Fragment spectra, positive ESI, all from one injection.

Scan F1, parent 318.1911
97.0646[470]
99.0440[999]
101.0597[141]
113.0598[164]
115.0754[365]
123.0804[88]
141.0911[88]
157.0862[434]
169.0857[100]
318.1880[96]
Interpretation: Ion C15H28NO6+, likely [M+NH4]+ of C15H24O6; structure open. Confidence 0.88. RT 6.4 min.
Structure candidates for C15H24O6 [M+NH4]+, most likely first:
- 0.11 CC=COC1C(C2COC(C)(C)O2)OC2OC(C)(C)OC21
- 0.89 other
Peaks:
- 97.0646 C6H9O+
- 99.0440 C5H7O2+
- 101.0597 C5H9O2+
- 113.0598 C6H9O2+
- 115.0754 C6H11O2+
- 123.0804 C8H11O+
- 141.0911 C8H13O2+
- 157.0862 C8H13O3+
- 169.0857 C9H13O3+
- 318.1880 C15H28NO6+ precursor

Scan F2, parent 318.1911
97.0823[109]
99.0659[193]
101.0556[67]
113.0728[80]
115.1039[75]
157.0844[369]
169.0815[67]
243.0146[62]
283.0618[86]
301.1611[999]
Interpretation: Composition C15H28NO6+; not identified further. A better scan would help confirm this. RT 6.4 min.

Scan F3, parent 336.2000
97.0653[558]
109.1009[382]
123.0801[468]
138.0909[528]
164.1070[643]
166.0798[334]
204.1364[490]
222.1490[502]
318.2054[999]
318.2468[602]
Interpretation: Ion formula probably C15H30NO7+. Another ion of the same compound would help confirm this. Confidence 0.52. RT 6.4 min.
Peaks:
- 97.0653 C6H9O+
- 109.1009 C8H13+
- 123.0801 C8H11O+
- 138.0909 C8H12NO+
- 164.1070 C10H14NO+
- 222.1490 C13H20NO2+

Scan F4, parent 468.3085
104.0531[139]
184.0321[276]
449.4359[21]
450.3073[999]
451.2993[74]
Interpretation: Composition C22H47NO7P+; not identified further. A better scan would help confirm this. Much of the strong signal is not assigned to this ion. RT 6.4 min.

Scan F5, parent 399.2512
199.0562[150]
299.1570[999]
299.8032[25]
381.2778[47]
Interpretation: Composition C18H40O7P+; not identified further. A better scan would help confirm this. Much of the strong signal is not assigned to this ion. RT 6.4 min.

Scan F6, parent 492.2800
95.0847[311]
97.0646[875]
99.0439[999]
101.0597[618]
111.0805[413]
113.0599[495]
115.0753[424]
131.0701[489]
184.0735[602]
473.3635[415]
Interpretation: Ranked ion formulas (unconfirmed): C23H42NO10+ (score 0.55, explains 76%). If C23H42NO10+: main product ions: 131.0701 C6H11O3+, 115.0753 C6H11O2+, 113.0599 C6H9O2+, 111.0805 C7H11O+, 101.0597 C5H9O2+, 99.0439 C5H7O2+, 97.0646 C6H9O+, 95.0847 C7H11+. RT 6.4 min.

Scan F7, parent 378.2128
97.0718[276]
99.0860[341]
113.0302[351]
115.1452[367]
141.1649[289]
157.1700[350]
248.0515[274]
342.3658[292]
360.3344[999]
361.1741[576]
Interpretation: Low-mass fragments fit 157.1700 C9H21N2+. RT 6.5 min.

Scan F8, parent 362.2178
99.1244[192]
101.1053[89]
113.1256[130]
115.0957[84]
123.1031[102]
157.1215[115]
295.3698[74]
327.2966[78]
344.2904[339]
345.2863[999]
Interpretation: Ion formula probably C17H32NO7+. A better scan would help confirm this. RT 6.5 min.

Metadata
Source: Homo sapiens
Mass spectrometer: LTQ Velos ETD
Sample: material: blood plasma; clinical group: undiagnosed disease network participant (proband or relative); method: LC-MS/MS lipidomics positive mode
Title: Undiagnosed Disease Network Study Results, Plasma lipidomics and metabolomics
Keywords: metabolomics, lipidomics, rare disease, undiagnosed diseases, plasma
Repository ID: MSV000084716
